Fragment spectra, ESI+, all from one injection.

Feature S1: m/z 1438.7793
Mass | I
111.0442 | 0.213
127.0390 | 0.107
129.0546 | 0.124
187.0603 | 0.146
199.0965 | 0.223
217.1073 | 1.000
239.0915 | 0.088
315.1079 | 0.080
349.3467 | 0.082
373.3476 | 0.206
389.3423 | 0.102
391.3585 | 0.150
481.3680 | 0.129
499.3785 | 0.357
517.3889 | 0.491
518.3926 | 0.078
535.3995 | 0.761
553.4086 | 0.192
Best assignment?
Fragments with one fitting formula: 129.0546 C6H9O3+, 127.0390 C6H7O3+, 111.0442 C6H7O2+. No formula scored well. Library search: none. Elutes at 349 s.

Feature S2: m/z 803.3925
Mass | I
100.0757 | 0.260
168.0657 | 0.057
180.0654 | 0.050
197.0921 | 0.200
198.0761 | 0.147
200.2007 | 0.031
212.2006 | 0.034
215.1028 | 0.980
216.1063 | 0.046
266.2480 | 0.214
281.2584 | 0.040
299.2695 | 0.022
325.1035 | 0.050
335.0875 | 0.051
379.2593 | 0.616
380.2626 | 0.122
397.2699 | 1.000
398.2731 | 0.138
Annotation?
Fragments with one fitting formula: 168.0657 C8H10NO3+, 100.0757 C5H10NO+. No formula scored well. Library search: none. Elutes at 359 s.

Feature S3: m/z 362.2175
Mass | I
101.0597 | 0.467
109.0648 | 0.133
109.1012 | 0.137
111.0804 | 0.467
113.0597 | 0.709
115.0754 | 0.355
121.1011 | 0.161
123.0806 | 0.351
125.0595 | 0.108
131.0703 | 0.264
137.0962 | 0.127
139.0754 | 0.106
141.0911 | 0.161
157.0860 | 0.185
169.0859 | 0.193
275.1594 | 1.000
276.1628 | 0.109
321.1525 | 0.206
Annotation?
Ion C17H32NO7+, likely [M+NH4]+ of C17H28O7; structure open. (p = 0.72). Elutes at 368 s.
Peak formulas, by exact mass: m/z 101.0597 C5H9O2+; m/z 109.0648 C7H9O+; m/z 109.1012 C8H13+; m/z 111.0804 C7H11O+; m/z 113.0597 C6H9O2+; m/z 115.0754 C6H11O2+; m/z 121.1011 C9H13+; m/z 123.0806 C8H11O+; m/z 125.0595 C7H9O2+; m/z 131.0703 C6H11O3+; m/z 137.0962 C9H13O+; m/z 139.0754 C8H11O2+; m/z 141.0911 C8H13O2+; m/z 157.0860 C8H13O3+; m/z 169.0859 C9H13O3+

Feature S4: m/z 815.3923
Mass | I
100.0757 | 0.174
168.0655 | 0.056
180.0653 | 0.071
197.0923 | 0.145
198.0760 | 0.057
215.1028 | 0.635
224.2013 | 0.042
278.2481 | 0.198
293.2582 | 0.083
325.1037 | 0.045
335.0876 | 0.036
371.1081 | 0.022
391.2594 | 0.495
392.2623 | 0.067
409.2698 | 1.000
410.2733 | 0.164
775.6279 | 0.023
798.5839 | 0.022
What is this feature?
Fragments with one fitting formula: 168.0655 C8H10NO3+, 100.0757 C5H10NO+. No formula scored well. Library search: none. Elutes at 369 s.

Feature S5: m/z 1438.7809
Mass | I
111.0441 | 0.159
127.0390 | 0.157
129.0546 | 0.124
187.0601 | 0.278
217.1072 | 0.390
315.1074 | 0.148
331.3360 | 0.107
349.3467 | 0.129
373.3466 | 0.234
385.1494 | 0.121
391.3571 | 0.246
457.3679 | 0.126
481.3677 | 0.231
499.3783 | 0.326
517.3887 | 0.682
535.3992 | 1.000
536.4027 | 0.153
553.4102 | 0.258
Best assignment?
Fragments with one fitting formula: 129.0546 C6H9O3+, 127.0390 C6H7O3+, 111.0441 C6H7O2+. No formula scored well. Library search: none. Elutes at 371 s.

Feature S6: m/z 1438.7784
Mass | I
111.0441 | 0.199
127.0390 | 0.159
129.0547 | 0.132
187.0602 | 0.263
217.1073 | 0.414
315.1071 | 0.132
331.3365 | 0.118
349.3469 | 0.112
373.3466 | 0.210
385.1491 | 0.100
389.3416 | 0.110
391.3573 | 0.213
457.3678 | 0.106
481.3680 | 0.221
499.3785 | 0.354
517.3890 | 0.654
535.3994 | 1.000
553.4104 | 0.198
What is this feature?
Fragments with one fitting formula: 129.0547 C6H9O3+, 127.0390 C6H7O3+, 111.0441 C6H7O2+. No formula scored well. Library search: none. Elutes at 371 s.

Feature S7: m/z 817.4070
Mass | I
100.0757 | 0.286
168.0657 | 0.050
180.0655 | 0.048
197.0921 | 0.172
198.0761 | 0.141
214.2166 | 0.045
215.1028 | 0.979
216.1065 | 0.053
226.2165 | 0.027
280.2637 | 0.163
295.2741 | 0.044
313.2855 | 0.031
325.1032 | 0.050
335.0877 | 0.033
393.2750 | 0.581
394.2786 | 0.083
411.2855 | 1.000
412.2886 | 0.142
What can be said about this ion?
Fragments with one fitting formula: 168.0657 C8H10NO3+, 100.0757 C5H10NO+. No formula scored well. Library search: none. Elutes at 374 s.

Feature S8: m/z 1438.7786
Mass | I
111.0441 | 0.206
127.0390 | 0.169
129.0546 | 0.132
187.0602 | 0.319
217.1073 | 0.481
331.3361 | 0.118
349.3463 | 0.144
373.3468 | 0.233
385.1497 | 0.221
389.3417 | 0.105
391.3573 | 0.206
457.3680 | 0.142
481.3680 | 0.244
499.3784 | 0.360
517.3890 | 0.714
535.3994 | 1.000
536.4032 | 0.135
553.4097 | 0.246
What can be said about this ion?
Fragments with one fitting formula: 129.0546 C6H9O3+, 127.0390 C6H7O3+, 111.0441 C6H7O2+. No formula scored well. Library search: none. Elutes at 381 s.

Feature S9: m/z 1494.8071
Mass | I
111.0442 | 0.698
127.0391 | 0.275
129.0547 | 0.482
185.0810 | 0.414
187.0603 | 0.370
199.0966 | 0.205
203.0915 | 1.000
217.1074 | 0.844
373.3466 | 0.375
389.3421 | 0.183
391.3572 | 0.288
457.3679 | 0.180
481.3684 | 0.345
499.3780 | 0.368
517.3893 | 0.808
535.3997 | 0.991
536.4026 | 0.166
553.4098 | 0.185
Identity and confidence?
Fragments with one fitting formula: 129.0547 C6H9O3+, 127.0391 C6H7O3+, 111.0442 C6H7O2+. No formula scored well. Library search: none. Elutes at 385 s.

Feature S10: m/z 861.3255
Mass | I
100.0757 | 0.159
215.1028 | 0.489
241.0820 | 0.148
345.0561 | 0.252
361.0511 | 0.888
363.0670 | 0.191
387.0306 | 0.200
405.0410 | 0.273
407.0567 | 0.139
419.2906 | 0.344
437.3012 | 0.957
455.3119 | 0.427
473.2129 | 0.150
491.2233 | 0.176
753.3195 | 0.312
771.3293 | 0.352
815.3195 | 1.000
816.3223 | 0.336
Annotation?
Losses from the precursor: CH2O2 to 815.3195. Fragments with one fitting formula: 100.0757 C5H10NO+. No formula scored well. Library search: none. Elutes at 386 s.

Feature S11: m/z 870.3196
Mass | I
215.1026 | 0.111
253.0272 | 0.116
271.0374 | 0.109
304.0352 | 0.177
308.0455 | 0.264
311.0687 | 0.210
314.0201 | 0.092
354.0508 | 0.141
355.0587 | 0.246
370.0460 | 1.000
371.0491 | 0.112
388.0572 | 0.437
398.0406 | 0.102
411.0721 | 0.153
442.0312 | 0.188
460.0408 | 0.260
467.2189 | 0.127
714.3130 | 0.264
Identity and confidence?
No formula scored well. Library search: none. Elutes at 388 s.

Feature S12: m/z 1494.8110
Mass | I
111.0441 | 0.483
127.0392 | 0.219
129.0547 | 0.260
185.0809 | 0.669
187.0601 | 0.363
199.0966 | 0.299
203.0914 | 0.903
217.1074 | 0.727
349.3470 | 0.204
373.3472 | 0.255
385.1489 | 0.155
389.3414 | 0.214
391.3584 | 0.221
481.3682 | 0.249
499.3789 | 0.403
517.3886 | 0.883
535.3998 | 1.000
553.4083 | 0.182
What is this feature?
Fragments with one fitting formula: 129.0547 C6H9O3+, 127.0392 C6H7O3+, 111.0441 C6H7O2+. No formula scored well. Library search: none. Elutes at 389 s.

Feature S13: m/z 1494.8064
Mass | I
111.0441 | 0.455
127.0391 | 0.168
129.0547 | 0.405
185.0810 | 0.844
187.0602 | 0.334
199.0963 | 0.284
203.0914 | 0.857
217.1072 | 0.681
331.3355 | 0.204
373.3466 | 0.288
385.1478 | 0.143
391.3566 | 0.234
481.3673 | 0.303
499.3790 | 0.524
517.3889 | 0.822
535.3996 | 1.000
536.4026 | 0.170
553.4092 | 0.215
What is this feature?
Fragments with one fitting formula: 129.0547 C6H9O3+, 127.0391 C6H7O3+, 111.0441 C6H7O2+. No formula scored well. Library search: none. Elutes at 389 s.

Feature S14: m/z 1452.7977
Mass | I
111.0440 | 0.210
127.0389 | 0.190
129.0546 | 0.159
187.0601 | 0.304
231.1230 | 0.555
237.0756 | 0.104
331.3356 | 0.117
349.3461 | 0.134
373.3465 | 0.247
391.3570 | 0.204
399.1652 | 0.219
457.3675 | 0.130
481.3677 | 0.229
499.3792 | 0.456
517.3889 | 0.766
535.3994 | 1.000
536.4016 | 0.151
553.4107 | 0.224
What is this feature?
Fragments with one fitting formula: 129.0546 C6H9O3+, 127.0389 C6H7O3+, 111.0440 C6H7O2+. No formula scored well. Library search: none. Elutes at 395 s.

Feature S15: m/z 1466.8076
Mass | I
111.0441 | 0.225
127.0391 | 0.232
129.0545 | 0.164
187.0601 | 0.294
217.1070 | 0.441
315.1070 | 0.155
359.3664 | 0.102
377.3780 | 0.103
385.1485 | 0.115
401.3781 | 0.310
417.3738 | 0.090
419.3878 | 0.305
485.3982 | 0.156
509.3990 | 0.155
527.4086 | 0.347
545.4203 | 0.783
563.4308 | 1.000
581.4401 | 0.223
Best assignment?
Fragments with one fitting formula: 129.0545 C6H9O3+, 127.0391 C6H7O3+, 111.0441 C6H7O2+. No formula scored well. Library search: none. Elutes at 401 s.

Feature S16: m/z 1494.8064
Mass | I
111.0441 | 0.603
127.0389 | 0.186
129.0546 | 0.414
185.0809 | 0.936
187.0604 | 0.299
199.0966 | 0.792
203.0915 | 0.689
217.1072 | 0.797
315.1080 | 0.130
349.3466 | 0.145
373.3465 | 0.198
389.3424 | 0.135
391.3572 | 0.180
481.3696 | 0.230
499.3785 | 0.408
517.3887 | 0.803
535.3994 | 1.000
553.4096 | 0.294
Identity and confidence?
Fragments with one fitting formula: 129.0546 C6H9O3+, 127.0389 C6H7O3+, 111.0441 C6H7O2+. No formula scored well. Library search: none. Elutes at 402 s.

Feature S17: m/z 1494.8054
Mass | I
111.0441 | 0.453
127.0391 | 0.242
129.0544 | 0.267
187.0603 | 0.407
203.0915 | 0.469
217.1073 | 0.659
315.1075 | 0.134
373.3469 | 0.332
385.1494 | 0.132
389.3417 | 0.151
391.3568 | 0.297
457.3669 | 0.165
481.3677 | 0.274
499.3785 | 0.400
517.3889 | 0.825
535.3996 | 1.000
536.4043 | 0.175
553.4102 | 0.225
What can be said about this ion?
Fragments with one fitting formula: 129.0544 C6H9O3+, 127.0391 C6H7O3+, 111.0441 C6H7O2+. No formula scored well. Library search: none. Elutes at 408 s.

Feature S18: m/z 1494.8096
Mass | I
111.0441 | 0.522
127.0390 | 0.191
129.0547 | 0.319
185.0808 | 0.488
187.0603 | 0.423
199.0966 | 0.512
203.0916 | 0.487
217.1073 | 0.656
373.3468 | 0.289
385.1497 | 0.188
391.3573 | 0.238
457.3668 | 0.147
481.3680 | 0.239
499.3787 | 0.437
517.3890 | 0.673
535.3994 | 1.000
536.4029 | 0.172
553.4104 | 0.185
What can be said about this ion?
Fragments with one fitting formula: 129.0547 C6H9O3+, 127.0390 C6H7O3+, 111.0441 C6H7O2+. No formula scored well. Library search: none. Elutes at 410 s.

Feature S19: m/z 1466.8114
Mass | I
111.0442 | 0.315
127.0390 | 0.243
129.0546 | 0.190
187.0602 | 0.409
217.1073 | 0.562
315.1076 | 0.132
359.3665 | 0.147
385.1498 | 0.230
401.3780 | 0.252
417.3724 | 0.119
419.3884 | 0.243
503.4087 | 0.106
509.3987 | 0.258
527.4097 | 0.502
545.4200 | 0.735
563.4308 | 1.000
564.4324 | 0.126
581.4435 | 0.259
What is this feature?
Fragments with one fitting formula: 129.0546 C6H9O3+, 127.0390 C6H7O3+, 111.0442 C6H7O2+. No formula scored well. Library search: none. Elutes at 410 s.

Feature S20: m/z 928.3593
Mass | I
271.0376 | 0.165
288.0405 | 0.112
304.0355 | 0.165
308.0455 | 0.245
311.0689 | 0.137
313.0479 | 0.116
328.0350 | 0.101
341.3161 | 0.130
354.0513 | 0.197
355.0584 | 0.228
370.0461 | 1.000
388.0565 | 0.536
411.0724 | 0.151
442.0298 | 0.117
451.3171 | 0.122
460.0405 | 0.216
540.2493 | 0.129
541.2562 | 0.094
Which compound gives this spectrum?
No formula scored well. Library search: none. Elutes at 413 s.

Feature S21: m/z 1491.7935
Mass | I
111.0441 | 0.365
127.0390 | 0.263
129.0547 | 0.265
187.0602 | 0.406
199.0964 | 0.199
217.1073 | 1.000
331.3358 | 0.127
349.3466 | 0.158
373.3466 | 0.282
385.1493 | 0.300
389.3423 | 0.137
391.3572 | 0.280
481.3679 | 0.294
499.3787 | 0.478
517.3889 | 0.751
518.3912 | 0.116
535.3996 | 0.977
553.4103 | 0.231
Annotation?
Fragments with one fitting formula: 129.0547 C6H9O3+, 127.0390 C6H7O3+, 111.0441 C6H7O2+. No formula scored well. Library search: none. Elutes at 415 s.

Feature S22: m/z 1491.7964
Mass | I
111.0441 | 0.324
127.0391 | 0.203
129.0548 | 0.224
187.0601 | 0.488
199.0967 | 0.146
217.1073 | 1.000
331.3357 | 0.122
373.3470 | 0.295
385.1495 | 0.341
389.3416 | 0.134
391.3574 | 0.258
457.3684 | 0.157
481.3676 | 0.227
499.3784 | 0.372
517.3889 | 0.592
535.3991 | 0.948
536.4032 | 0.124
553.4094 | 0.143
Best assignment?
Fragments with one fitting formula: 129.0548 C6H9O3+, 127.0391 C6H7O3+, 111.0441 C6H7O2+. No formula scored well. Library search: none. Elutes at 417 s.

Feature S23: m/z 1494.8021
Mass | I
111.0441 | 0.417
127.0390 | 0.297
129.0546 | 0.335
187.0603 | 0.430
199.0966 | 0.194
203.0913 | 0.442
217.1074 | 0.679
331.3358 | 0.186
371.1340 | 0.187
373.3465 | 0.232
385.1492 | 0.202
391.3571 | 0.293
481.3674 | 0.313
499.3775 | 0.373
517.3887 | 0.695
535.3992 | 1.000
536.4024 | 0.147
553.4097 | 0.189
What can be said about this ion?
Fragments with one fitting formula: 129.0546 C6H9O3+, 127.0390 C6H7O3+, 111.0441 C6H7O2+. No formula scored well. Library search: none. Elutes at 419 s.

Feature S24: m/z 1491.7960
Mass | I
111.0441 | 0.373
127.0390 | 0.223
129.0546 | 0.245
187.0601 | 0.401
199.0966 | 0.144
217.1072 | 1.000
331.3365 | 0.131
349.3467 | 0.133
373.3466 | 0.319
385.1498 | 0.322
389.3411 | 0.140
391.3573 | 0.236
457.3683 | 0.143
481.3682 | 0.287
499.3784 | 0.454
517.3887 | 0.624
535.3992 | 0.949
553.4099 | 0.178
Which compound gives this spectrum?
Fragments with one fitting formula: 129.0546 C6H9O3+, 127.0390 C6H7O3+, 111.0441 C6H7O2+. No formula scored well. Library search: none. Elutes at 424 s.

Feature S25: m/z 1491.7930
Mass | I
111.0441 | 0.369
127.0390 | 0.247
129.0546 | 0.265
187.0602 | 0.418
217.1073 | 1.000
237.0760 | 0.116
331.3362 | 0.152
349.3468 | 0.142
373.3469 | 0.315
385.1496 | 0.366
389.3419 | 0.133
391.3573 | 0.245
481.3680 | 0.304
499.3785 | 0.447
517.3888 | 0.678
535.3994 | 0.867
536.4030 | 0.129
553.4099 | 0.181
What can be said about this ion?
Fragments with one fitting formula: 129.0546 C6H9O3+, 127.0390 C6H7O3+, 111.0441 C6H7O2+. No formula scored well. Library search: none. Elutes at 425 s.

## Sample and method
Source: Chryseobacterium sp. OV705
Acquired on: Q Exactive
Preparation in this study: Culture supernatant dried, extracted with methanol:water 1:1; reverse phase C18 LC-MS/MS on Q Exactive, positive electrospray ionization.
Material: culture supernatant
Strain: Chryseobacterium sp. OV705
Medium: R2A
Method: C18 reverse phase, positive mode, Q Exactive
Extract: methanol-water (1:1)
Data set: Populus trees 153 microbial isolates
